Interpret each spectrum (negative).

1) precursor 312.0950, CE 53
50-100%: 61.988	91.990	134.049 [C7H6N2O-•]
15-50%: 55.942
Annotation: Tentative composition C11H14N5O6-. This scan alone may not settle the call. tR 20.2 min.

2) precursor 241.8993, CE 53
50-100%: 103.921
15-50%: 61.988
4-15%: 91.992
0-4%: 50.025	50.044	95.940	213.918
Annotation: Reads as inorganic or metal-containing ion. tR 20.2 min.

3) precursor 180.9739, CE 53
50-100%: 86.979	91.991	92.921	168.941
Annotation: Reads as inorganic or metal-containing ion. tR 20.1 min.

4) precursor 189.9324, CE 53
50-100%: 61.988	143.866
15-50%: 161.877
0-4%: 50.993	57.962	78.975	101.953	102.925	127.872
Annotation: Reads as inorganic or metal-containing ion. The spectrum may be mixed. tR 20.2 min.

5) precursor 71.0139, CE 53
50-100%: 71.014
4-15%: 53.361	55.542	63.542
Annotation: Tentative composition C3H3O2-. This scan alone may not settle the call. tR 19.9 min.

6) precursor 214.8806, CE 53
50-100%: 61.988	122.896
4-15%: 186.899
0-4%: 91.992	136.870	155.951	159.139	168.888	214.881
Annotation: Reads as inorganic or metal-containing ion. tR 19.9 min.

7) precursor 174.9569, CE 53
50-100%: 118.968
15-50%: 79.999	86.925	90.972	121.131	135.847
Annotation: Reads as inorganic or metal-containing ion. tR 19.7 min.

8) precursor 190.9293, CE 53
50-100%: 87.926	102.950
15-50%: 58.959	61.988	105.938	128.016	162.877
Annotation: Reads as inorganic or metal-containing ion. tR 19.8 min.

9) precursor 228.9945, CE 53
50-100%: 68.996 [CF3-]
15-50%: 112.987
4-15%: 182.990 [C3HF6O2-]
Annotation: Tentative composition C4H3F6O4-. tR 19.8 min.

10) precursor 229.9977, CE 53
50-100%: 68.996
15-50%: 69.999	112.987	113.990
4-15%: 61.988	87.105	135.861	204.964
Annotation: Tentative composition C4H3F6O4-. The selected precursor is its M+1 isotope peak. tR 19.8 min.

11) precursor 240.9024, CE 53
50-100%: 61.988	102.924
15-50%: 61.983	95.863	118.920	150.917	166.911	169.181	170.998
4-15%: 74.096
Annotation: Reads as inorganic or metal-containing ion. tR 20.3 min.

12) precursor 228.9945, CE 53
50-100%: 68.996 [CF3-]
15-50%: 112.987
4-15%: 182.990 [C3HF6O2-]
Annotation: Tentative composition C4H3F6O4-. tR 20.2 min.

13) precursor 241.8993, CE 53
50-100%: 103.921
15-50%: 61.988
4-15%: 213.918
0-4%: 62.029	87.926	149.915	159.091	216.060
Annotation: Reads as inorganic or metal-containing ion. tR 19.7 min.

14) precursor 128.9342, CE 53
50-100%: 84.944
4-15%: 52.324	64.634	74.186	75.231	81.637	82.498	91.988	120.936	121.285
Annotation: Reads as inorganic or metal-containing ion. This scan alone may not settle the call. tR 19.7 min.

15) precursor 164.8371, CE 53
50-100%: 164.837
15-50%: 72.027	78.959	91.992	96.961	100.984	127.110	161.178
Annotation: Reads as inorganic or metal-containing ion. This scan alone may not settle the call. tR 20.0 min.

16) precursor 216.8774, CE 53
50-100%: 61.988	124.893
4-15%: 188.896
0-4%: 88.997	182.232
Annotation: Reads as inorganic or metal-containing ion. tR 19.9 min.

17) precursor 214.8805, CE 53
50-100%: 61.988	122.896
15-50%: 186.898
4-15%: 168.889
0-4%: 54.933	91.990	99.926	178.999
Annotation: Reads as inorganic or metal-containing ion. tR 20.3 min.

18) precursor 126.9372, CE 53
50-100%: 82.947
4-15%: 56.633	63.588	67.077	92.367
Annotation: Reads as inorganic or metal-containing ion. This scan alone may not settle the call. tR 20.0 min.

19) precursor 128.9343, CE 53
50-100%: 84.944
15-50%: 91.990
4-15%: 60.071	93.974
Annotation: Reads as inorganic or metal-containing ion. tR 20.2 min.

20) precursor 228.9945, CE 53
50-100%: 68.996 [CF3-]
15-50%: 69.999
4-15%: 50.899	112.987	172.052
Annotation: Tentative composition C4H3F6O4-. This scan alone may not settle the call. tR 20.2 min.

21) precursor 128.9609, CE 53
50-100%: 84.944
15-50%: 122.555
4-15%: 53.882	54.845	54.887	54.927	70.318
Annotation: Reads as inorganic or metal-containing ion. This scan alone may not settle the call. The spectrum may be mixed. tR 19.8 min.

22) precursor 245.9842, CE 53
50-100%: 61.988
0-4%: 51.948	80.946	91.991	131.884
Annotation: Candidate ion formulas, none certain: C4H9NO7PS- (score 0.80, explains 76%). tR 20.0 min.

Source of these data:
Organism: Mus musculus
MS platform: Thermo Q Exactive Orbitrap
This injection: material: duodenum intestinal content; treatment: intracerebroventricular leptin; time: 4 h after injection; dose: 3 µg per mouse; chromatography: HILIC; Merck SeQuant ZIC-HILIC (150 x 2.1 mm, 5 µm); sample source: Intestinal content
Study: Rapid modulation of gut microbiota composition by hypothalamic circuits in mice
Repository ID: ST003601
